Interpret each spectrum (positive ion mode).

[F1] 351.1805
strong (>30%): 95.0859 [C7H11+] 105.0703 [C8H9+] 107.0860 [C8H11+] 121.1015 [C9H13+] 145.1013 [C11H13+] 147.1170 [C11H15+] 149.0961 [C10H13O+] 157.1014 [C12H13+ (loss of C7H14O6)] 159.1168 [C12H15+ (loss of C7H12O6)] 161.0960 [C11H13O+ (loss of C8H14O5)] 171.1170 [C13H15+ (loss of C6H12O6)] 185.1328 [C14H17+ (loss of C5H10O6)] 189.0913 [C12H13O2+ (loss of C7H14O4)] 199.1120 [C14H15O+ (loss of C5H12O5)] 203.1069 [C13H15O2+ (loss of C6H12O4)] 213.1275 [C15H17O+ (loss of C4H10O5)] 217.1228 [C14H17O2+ (loss of C5H10O4)] 231.1013 231.1383 [C15H19O2+ (loss of C4H8O4)] 241.1227 [C16H17O2+ (loss of C3H10O4)] 245.1539 [C16H21O2+ (loss of C3H6O4)] 255.1383 [C17H19O2+ (loss of C2H8O4)] 259.1326 273.1490 [C17H21O3+ (loss of C2H6O3)] 291.1602 [C17H23O4+ (loss of C2H4O2)] 301.1443 [C18H21O4+ (loss of CH6O2)] 319.1543 [C18H23O5+ (loss of CH4O)] 333.2075
Result: Ion C19H27O6+, likely [M+H]+ of C19H26O6; structure open. RT = 9.6 min

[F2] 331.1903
strong (>30%): 93.0705 [C7H9+] 175.0158 211.1119 [C15H15O+ (loss of C5H12O3)] 225.1274 [C16H17O+ (loss of C4H10O3)] 253.1228 [C17H17O2+ (loss of C3H10O2)] 271.1332 [C17H19O3+ (loss of C3H8O)] 271.1694 [C18H23O2+ (loss of C2H4O2)] 285.1850 313.1799 331.1906 [C20H27O4+ (precursor)]
medium (5-30%): 107.0860 [C8H11+] 119.0857 [C9H11+] 145.1012 [C11H13+ (loss of C9H14O4)] 157.1013 [C12H13+ (loss of C8H14O4)] 169.1012 [C13H13+ (loss of C7H14O4)] 171.1168 [C13H15+ (loss of C7H12O4)] 183.1172 [C14H15+ (loss of C6H12O4)] 197.0965 [C14H13O+ (loss of C6H14O3)] 197.1330 [C15H17+ (loss of C5H10O4)] 203.1062 211.1480 [C16H19+ (loss of C4H8O4)] 229.1232 [C15H17O2+ (loss of C5H10O2)] 239.1052 243.1381 [C16H19O2+ (loss of C4H8O2)] 253.1584 257.1168 299.1282 299.1648 [C19H23O3+ (loss of CH4O)]
Result: Ion formula C20H27O4+; adduct and structure open. RT = 9.5 min

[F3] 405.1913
strong (>30%): 107.0858 [C8H11+] 119.0857 [C9H11+] 157.1020 [C12H13+] 173.0964 [C12H13O+] 175.0155 183.1174 [C14H15+] 225.1278 [C16H17O+ (loss of C6H12O6)] 239.1441 [C17H19O+ (loss of C5H10O6)] 253.1225 [C17H17O2+ (loss of C5H12O5)] 267.1386 [C18H19O2+ (loss of C4H10O5)] 295.1696 [C20H23O2+ (loss of C2H6O5)] 313.1438 [C19H21O4+ (loss of C3H8O3)] 328.0144 332.1342 345.1698 373.1612 388.1919 405.1876 [C22H29O7+ (precursor)]
medium (5-30%): 83.0499 [C5H7O+] 145.1013 [C11H13+] 159.1171 [C12H15+] 211.1116 213.1269 239.1079 [C16H15O2+ (loss of C6H14O5)] 285.1489 [C18H21O3+ (loss of C4H8O4)] 313.1806 [C20H25O3+ (loss of C2H4O4)] 327.1593 373.2086
Result: Ion C22H29O7+, likely [M+H]+ of C22H28O7; structure open. RT = 9.5 min

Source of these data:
Source given for the study: environmental samples
MS platform: Q Exactive
Preparation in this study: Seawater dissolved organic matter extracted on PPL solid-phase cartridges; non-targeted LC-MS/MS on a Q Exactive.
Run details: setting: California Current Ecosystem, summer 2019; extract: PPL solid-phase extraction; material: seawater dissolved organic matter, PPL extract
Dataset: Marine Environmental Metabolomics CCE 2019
